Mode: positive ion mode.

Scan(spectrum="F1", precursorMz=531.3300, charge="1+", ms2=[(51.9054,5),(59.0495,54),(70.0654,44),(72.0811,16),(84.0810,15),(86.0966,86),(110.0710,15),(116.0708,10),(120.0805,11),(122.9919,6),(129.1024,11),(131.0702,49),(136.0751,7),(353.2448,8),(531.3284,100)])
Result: Low-mass fragments fit 131.0702 C6H11O3+, 129.1024 C6H13N2O+, 120.0805 C8H10N+, 116.0708 C5H10NO2+, 110.0710 C5H8N3+, 86.0966 C5H12N+, 84.0810 C5H10N+, 72.0811 C4H10N+, 70.0654 C4H8N+, 59.0495 C3H7O+. Possible markers: 110.0710 (histidine immonium), 86.0966 (leucine or isoleucine immonium), 84.0810 (lysine or pipecolate immonium). Formula: undetermined. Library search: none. Elutes at 4.0 min.

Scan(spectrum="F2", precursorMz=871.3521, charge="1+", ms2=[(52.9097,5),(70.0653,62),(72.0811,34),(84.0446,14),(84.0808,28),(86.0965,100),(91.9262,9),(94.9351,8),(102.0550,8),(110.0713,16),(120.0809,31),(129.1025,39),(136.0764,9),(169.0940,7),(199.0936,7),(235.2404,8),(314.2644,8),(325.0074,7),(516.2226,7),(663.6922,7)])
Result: Low-mass fragments fit 136.0764 C8H10NO+, 129.1025 C6H13N2O+, 120.0809 C8H10N+, 110.0713 C5H8N3+, 102.0550 C4H8NO2+, 86.0965 C5H12N+, 84.0808 C5H10N+, 84.0446 C4H6NO+, 72.0811 C4H10N+, 70.0653 C4H8N+. Possible markers: 120.0809 (phenylalanine immonium), 110.0713 (histidine immonium), 86.0965 (leucine or isoleucine immonium). Formula: undetermined. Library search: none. Elutes at 4.0 min.

Scan(spectrum="F3", precursorMz=432.2400, charge="1+", ms2=[(55.0548,15,"C4H7+"),(67.0544,17,"C5H7+"),(69.0701,92,"C5H9+"),(81.0700,17,"C6H9+"),(86.0966,18,"C5H12N+"),(99.0802,16,"C6H11O+"),(101.0600,18,"C5H9O2+"),(107.0858,26,"C8H11+"),(109.1012,41,"C8H13+"),(118.0864,77,"C5H12NO2+"),(132.0113,16,"C4H6NO2S+"),(133.1011,17,"C10H13+"),(146.0271,52,"C5H8NO2S+"),(147.1176,16,"C11H15+"),(240.1055,81,"C12H18NO2S+"),(255.2102,16,"C19H27+"),(258.1159,50,"C12H20NO3S+"),(293.2112,79,"C18H29O3+"),(304.1212,65,"C13H22NO5S+"),(368.2255,17,"C20H34NO3S+ loss of CH2O2 + H2O"),(414.2313,72,"C21H36NO5S+ loss of H2O"),(432.2398,100,"C21H38NO6S+ (precursor)")])
Result: Ion formula probably C21H38NO6S+. A better scan would help confirm this. Elutes at 4.0 min.

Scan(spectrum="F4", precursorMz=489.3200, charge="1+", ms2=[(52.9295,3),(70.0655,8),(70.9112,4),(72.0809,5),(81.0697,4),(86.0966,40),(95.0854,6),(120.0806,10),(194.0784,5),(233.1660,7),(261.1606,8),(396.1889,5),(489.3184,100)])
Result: Low-mass fragments fit 120.0806 C8H10N+, 95.0854 C7H11+, 86.0966 C5H12N+, 81.0697 C6H9+, 72.0809 C4H10N+, 70.0655 C4H8N+. Possible markers: 120.0806 (phenylalanine immonium), 86.0966 (leucine or isoleucine immonium), 70.0655 (proline immonium). Formula: undetermined. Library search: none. Elutes at 4.0 min.

Scan(spectrum="F5", precursorMz=194.1173, charge="1+", ms2=[(58.0656,20,"C3H8N+"),(107.0491,3,"C7H7O+ loss of C4H9NO"),(135.0441,68,"C8H7O2+ loss of C3H9N"),(194.1176,100,"C11H16NO2+ (precursor)")])
Result: [M]+ of C11H16NO2; best candidate, uncertain: (4-carboxyphenyl)methyl-trimethylazanium, C[N+](C)(C)Cc1ccc(C(=O)O)cc1. Elutes at 4.0 min.
Structure candidates for C11H16NO2 [M]+, most likely first: (4-carboxyphenyl)methyl-trimethylazanium, C[N+](C)(C)Cc1ccc(C(=O)O)cc1: 58% | (3-carboxyphenyl)methyl-trimethylazanium, C[N+](C)(C)Cc1cccc(C(=O)O)c1: 6% | none of these: 36%

Scan(spectrum="F6", precursorMz=452.3100, charge="1+", ms2=[(70.0654,3,"C4H8N+"),(84.0812,5,"C5H10N+"),(86.0965,19,"C5H12N+"),(95.0603,5,"C5H7N2+"),(109.1013,4,"C8H13+"),(110.0713,47,"C5H8N3+"),(120.0809,5,"C8H10N+"),(156.0768,24,"C6H10N3O2+"),(229.9684,4),(406.3073,14,"C23H40N3O3+ loss of CH2O2"),(452.3123,100,"C24H42N3O5+ (precursor)")])
Result: Ion formula probably C24H42N3O5+. Elutes at 4.1 min.
Structure candidates for C24H41N3O5 [M+H]+, most likely first: O=C(O)CCCCCCCCCCCCCCCCC(=O)NC(Cc1cnc[nH]1)C(=O)O (in silico): 21% | none of these: 79%

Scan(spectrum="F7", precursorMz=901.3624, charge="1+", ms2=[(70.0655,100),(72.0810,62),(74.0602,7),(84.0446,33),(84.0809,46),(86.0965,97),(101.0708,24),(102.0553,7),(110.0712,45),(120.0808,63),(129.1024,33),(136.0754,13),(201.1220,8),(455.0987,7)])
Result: Low-mass fragments fit 129.1024 C6H13N2O+, 120.0808 C8H10N+, 110.0712 C5H8N3+, 102.0553 C4H8NO2+, 101.0708 C4H9N2O+, 86.0965 C5H12N+, 84.0809 C5H10N+, 84.0446 C4H6NO+, 74.0602 C3H8NO+, 72.0810 C4H10N+, 70.0655 C4H8N+. Possible markers: 120.0808 (phenylalanine immonium), 110.0712 (histidine immonium), 86.0965 (leucine or isoleucine immonium). Formula: undetermined. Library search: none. Elutes at 4.1 min.

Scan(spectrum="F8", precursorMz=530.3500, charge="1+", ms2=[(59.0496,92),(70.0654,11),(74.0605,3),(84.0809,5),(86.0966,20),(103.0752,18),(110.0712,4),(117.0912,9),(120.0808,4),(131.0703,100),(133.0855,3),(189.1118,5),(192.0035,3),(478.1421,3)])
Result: Low-mass fragments fit 131.0703 C6H11O3+, 117.0912 C6H13O2+, 103.0752 C5H11O2+, 86.0966 C5H12N+, 84.0809 C5H10N+, 70.0654 C4H8N+, 59.0496 C3H7O+. Possible markers: 86.0966 (leucine or isoleucine immonium). Candidate ion formulas, none certain: C28H52NO6S+ 0.44. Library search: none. Elutes at 4.1 min.

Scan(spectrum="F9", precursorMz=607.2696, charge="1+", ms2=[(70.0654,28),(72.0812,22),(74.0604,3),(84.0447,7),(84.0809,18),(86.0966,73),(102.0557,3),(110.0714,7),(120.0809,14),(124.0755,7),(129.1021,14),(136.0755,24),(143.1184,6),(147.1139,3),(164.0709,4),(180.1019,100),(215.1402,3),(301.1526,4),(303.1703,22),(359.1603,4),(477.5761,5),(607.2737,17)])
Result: Low-mass fragments fit 143.1184 C7H15N2O+, 136.0755 C8H10NO+, 129.1021 C6H13N2O+, 124.0755 C7H10NO+, 120.0809 C8H10N+, 110.0714 C5H8N3+, 86.0966 C5H12N+, 84.0809 C5H10N+, 84.0447 C4H6NO+, 72.0812 C4H10N+, 70.0654 C4H8N+. Possible markers: 136.0755 (tyrosine immonium), 86.0966 (leucine or isoleucine immonium), 84.0809 (lysine or pipecolate immonium). Formula: undetermined. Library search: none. Elutes at 4.1 min.

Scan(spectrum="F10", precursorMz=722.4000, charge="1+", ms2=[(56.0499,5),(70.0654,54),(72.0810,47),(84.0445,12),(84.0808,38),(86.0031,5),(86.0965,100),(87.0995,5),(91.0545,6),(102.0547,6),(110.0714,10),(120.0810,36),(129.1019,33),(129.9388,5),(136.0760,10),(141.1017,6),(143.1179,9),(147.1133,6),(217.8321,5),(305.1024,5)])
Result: Low-mass fragments fit 147.1133 C6H15N2O2+, 143.1179 C7H15N2O+, 136.0760 C8H10NO+, 120.0810 C8H10N+, 110.0714 C5H8N3+, 102.0547 C4H8NO2+, 91.0545 C7H7+, 86.0965 C5H12N+, 84.0808 C5H10N+, 84.0445 C4H6NO+, 72.0810 C4H10N+, 70.0654 C4H8N+. Possible markers: 120.0810 (phenylalanine immonium), 86.0965 (leucine or isoleucine immonium), 84.0808 (lysine or pipecolate immonium). Formula: undetermined. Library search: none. Elutes at 4.1 min.

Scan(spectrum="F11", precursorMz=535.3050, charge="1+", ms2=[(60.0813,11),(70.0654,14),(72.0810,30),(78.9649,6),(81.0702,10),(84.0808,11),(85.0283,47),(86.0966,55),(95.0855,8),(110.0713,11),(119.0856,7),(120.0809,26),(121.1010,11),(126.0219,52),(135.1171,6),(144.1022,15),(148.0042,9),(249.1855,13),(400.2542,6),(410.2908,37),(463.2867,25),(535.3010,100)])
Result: Low-mass fragments fit 144.1022 C7H14NO2+, 135.1171 C10H15+, 121.1010 C9H13+, 120.0809 C8H10N+, 119.0856 C9H11+, 110.0713 C5H8N3+, 95.0855 C7H11+, 86.0966 C5H12N+, 85.0283 C4H5O2+, 84.0808 C5H10N+, 81.0702 C6H9+, 72.0810 C4H10N+, 70.0654 C4H8N+, 60.0813 C3H10N+. Possible markers: 120.0809 (phenylalanine immonium), 110.0713 (histidine immonium), 86.0966 (leucine or isoleucine immonium). Formula: undetermined. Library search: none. Elutes at 4.1 min.

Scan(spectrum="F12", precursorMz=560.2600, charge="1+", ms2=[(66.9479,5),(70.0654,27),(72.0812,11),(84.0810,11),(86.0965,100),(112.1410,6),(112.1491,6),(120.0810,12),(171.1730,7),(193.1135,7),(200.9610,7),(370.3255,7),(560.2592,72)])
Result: Low-mass fragments fit 120.0810 C8H10N+, 86.0965 C5H12N+, 84.0810 C5H10N+, 72.0812 C4H10N+, 70.0654 C4H8N+. Possible markers: 86.0965 (leucine or isoleucine immonium), 70.0654 (proline immonium). Formula: undetermined. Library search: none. Elutes at 4.1 min.

Scan(spectrum="F13", precursorMz=607.3100, charge="1+", ms2=[(70.0654,17,"C4H8N+"),(72.0811,16,"C4H10N+"),(74.0602,3),(84.0443,4),(84.0808,8,"C5H10N+"),(86.0965,41,"C5H12N+"),(120.0806,10,"C8H10N+"),(124.0762,9,"C7H10NO+"),(129.1020,4),(136.0758,4,"C8H10NO+"),(180.1020,100,"C10H14NO2+"),(303.1697,31,"C17H23N2O3+"),(304.1711,3)])
Result: Ion formula probably C33H43N4O7+. A better scan would help confirm this. Elutes at 4.1 min.

Scan(spectrum="F14", precursorMz=171.1490, charge="1+", ms2=[(55.0547,9,"C4H7+"),(72.0447,64,"C3H6NO+ loss of C6H13N"),(83.0857,18,"C6H11+ loss of C3H8N2O"),(89.0710,100,"C3H9N2O+ loss of C6H10"),(89.9399,3),(107.9505,7),(125.9607,6),(130.9663,11),(143.0855,5),(148.9771,22),(156.0935,5),(171.1492,93,"C9H19N2O+ (precursor)")])
Result: C9H19N2O+; most likely C9H18N2O as [M+H]+. No structure assigned. Elutes at 4.1 min.
Structure candidates for C9H18N2O [M+H]+, most likely first: 3-Cyclohexyl-1,1-dimethylurea, CN(C)C(=O)NC1CCCCC1: 28% | none of these: 72%

Scan(spectrum="F15", precursorMz=879.3798, charge="1+", ms2=[(70.0655,100,"C4H8N+"),(72.0811,50,"C4H10N+"),(84.0446,35,"C4H6NO+"),(84.0809,32,"C5H10N+"),(86.0965,92,"C5H12N+"),(104.0529,6),(105.9200,6),(110.0712,27,"C5H8N3+"),(120.0808,45,"C8H10N+"),(129.1023,38,"C6H13N2O+"),(145.0287,12,"C9H5O2+"),(177.0548,62,"C10H9O3+"),(225.1309,6),(439.1893,10),(443.2494,8)])
Result: Ion formula probably C48H55N4O12+. The call may need more than this one scan. Elutes at 4.1 min.

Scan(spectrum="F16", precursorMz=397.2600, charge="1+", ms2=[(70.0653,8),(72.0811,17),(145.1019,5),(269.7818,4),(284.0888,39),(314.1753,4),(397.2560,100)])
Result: Low-mass fragments fit 145.1019 C11H13+, 72.0811 C4H10N+, 70.0653 C4H8N+. Possible markers: 70.0653 (proline immonium). Formula: undetermined. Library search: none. Elutes at 4.1 min.

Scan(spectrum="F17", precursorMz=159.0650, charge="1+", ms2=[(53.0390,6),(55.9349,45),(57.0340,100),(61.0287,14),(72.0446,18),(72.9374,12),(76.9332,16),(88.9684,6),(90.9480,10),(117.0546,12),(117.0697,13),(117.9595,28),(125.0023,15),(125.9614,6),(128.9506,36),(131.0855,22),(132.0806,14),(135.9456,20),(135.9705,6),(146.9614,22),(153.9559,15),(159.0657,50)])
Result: C7H11O4+; most likely C7H10O4 as [M+H]+. No structure assigned. Elutes at 4.2 min.

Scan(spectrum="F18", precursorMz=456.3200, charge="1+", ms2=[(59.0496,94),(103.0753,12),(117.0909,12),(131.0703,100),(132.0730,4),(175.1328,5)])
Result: Low-mass fragments fit 131.0703 C6H11O3+, 117.0909 C6H13O2+, 103.0753 C5H11O2+, 59.0496 C3H7O+. Formula: undetermined. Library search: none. Elutes at 4.2 min.

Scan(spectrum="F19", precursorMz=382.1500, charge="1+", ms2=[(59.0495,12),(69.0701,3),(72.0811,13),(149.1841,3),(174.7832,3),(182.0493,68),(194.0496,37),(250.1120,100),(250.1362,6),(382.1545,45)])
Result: Low-mass fragments fit 72.0811 C4H10N+, 59.0495 C3H7O+. Formula: undetermined. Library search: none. Elutes at 4.2 min.

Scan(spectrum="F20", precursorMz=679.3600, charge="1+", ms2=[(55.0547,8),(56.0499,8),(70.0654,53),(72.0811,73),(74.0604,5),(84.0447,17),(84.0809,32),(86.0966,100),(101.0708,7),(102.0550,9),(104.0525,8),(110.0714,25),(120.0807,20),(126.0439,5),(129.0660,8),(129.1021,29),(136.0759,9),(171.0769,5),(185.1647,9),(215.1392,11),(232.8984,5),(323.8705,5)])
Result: Low-mass fragments fit 171.0769 C7H11N2O3+, 136.0759 C8H10NO+, 129.1021 C6H13N2O+, 129.0660 C5H9N2O2+, 120.0807 C8H10N+, 110.0714 C5H8N3+, 102.0550 C4H8NO2+, 101.0708 C4H9N2O+, 86.0966 C5H12N+, 84.0809 C5H10N+, 84.0447 C4H6NO+, 74.0604 C3H8NO+, 72.0811 C4H10N+, 70.0654 C4H8N+, 56.0499 C3H6N+, 55.0547 C4H7+. Possible markers: 120.0807 (phenylalanine immonium), 110.0714 (histidine immonium), 86.0966 (leucine or isoleucine immonium). Formula: undetermined. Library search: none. Elutes at 4.2 min.

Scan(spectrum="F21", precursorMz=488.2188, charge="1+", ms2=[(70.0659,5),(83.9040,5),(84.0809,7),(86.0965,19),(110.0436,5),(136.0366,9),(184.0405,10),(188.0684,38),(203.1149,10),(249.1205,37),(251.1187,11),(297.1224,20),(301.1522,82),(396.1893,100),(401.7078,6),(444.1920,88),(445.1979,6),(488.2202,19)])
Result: Low-mass fragments fit 86.0965 C5H12N+, 84.0809 C5H10N+. Possible markers: 86.0965 (leucine or isoleucine immonium). Formula: undetermined. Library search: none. Elutes at 4.2 min.

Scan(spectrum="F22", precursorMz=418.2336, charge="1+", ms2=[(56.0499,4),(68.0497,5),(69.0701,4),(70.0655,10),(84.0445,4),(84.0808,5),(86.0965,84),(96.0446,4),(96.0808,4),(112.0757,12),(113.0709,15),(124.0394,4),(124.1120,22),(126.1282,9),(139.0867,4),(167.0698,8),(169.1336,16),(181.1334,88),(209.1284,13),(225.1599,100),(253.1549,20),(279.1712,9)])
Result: Candidate ion formulas, none certain: C22H32N3O5+ 0.66. Top candidate: [M+H]+ of C22H31N3O5. If C22H32N3O5+: fragments: 279.1712 C15H23N2O3+, 253.1549 C13H21N2O3+, 225.1599 C12H21N2O2+, 209.1284 C11H17N2O2+, 181.1334 C10H17N2O+, 169.1336 C9H17N2O+, 167.0698 C9H11O3+, 139.0867 C7H11N2O+, 126.1282 C8H16N+, 124.1120 C8H14N+, 124.0394 C6H6NO2+, 113.0709 C5H9N2O+, 112.0757 C6H10NO+, 96.0808 C6H10N+, 86.0965 C5H12N+, 84.0808 C5H10N+, 84.0445 C4H6NO+, 70.0655 C4H8N+, 68.0497 C4H6N+, 56.0499 C3H6N+. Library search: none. Elutes at 4.2 min.

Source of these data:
Organism or sample type: Mus musculus
Mass spectrometer: Q Exactive
Study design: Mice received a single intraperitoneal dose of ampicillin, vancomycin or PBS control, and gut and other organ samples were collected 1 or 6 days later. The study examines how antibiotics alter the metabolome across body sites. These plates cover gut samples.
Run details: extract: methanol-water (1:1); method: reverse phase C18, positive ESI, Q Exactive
Project: ABX 3D Mouse Plates 1-16
Keywords: 3DMouse
